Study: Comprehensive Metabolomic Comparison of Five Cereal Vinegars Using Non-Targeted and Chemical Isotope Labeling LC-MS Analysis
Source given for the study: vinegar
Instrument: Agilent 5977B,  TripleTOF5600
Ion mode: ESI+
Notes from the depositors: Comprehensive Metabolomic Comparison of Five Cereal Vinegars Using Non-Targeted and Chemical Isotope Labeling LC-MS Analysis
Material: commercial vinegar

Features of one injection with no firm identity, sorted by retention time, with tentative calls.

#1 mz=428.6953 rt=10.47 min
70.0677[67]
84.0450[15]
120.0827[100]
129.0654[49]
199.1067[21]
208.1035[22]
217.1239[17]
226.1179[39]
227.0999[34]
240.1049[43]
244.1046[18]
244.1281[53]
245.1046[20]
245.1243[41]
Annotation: Low-mass fragments fit 129.0654 C5H9N2O2+, 84.0450 C4H6NO+. Often a marker: 84.0450 (glutamate or glutamine fragment); isomers are possible.

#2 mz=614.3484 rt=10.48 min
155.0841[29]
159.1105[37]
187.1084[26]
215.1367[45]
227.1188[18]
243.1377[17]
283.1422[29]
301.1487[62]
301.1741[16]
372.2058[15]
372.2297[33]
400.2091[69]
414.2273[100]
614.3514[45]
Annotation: Unassigned.

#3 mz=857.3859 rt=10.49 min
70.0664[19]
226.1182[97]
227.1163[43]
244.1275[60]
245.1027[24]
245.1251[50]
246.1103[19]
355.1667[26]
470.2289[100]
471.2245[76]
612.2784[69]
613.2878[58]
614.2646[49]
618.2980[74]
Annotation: No confident match or formula.

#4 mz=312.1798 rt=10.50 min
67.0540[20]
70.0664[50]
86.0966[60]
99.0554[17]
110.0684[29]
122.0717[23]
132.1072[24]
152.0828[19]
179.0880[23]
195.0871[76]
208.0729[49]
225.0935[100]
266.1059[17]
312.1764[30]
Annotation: Low-mass fragments fit 99.0554 C4H7N2O+, 86.0966 C5H12N+, 67.0540 C5H7+. Often a marker: 86.0966 (leucine or isoleucine immonium); isomers are possible.

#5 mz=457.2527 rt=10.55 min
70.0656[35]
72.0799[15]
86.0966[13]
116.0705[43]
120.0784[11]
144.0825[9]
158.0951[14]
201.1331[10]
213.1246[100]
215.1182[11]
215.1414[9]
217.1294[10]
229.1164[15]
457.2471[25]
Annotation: Low-mass fragments fit 116.0705 C5H10NO2+, 86.0966 C5H12N+, 72.0799 C4H10N+, 70.0656 C4H8N+. Often a marker: 70.0656 (proline immonium); isomers are possible.

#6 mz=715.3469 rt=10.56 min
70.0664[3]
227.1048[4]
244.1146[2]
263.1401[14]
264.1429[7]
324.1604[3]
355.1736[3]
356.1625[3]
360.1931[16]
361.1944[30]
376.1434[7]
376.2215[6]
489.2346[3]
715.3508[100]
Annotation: Ion C34H48N7O10+, likely [M+H]+ of C34H47N7O10; structure open. The selected precursor is its M+1 isotope peak.

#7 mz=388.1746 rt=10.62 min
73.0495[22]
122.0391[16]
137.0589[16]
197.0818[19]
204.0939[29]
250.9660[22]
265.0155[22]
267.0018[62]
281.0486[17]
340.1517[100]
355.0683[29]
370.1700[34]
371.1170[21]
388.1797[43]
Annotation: Unknown.

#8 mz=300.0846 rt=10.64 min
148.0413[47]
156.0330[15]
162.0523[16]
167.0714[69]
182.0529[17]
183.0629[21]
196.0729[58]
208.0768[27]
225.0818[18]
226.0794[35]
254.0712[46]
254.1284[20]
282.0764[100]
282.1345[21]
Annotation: Ion formula probably C16H14NO5+.

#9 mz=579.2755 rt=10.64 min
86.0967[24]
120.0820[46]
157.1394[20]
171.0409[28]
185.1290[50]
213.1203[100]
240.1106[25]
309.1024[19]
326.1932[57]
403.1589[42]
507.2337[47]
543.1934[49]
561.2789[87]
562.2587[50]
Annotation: Low-mass fragments fit 120.0820 C8H10N+, 86.0967 C5H12N+. Often a marker: 120.0820 (phenylalanine immonium), 86.0967 (leucine or isoleucine immonium); isomers are possible.

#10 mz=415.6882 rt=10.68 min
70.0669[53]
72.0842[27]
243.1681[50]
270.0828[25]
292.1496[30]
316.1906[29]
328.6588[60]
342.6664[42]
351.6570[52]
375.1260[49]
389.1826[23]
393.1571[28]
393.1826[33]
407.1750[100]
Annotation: Unassigned.

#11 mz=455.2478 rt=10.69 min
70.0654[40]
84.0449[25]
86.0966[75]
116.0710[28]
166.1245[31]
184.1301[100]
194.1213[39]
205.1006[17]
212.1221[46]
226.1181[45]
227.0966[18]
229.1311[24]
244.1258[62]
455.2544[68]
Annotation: Ion formula probably C21H35N4O7+. This ion alone may not settle the call.
Fragment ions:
  m/z 70.0654 C4H8N+
  m/z 84.0449 C4H6NO+
  m/z 86.0966 C5H12N+
  m/z 116.0710 C5H10NO2+
  m/z 205.1006 C16H13+
  m/z 226.1181 C10H16N3O3+
  m/z 244.1258 C19H16+•
  m/z 455.2544 precursor

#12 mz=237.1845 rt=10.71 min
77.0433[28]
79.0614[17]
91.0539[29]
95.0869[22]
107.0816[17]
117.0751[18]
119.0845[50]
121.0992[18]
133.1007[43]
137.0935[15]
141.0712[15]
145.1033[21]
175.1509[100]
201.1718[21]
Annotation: Composition C15H25O2+; not identified further. Much of the strong signal is not assigned to this ion.

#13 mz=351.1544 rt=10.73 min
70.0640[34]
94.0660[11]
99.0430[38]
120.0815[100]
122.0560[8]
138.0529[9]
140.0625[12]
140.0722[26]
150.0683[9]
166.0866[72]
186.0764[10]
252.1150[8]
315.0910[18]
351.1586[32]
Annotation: Low-mass fragments fit 120.0815 C8H10N+, 94.0660 C6H8N+. Often a marker: 120.0815 (phenylalanine immonium); isomers are possible.

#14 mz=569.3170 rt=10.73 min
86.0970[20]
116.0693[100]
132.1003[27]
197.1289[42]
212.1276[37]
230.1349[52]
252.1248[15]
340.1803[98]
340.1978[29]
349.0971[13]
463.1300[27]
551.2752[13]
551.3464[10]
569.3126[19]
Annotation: Low-mass fragments fit 86.0970 C5H12N+. Often a marker: 86.0970 (leucine or isoleucine immonium); isomers are possible.

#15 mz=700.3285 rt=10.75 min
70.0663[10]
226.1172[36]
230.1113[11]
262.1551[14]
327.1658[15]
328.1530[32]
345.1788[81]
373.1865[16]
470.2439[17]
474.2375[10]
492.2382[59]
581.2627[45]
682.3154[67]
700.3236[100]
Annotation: Low-mass fragments fit 70.0663 C4H8N+.
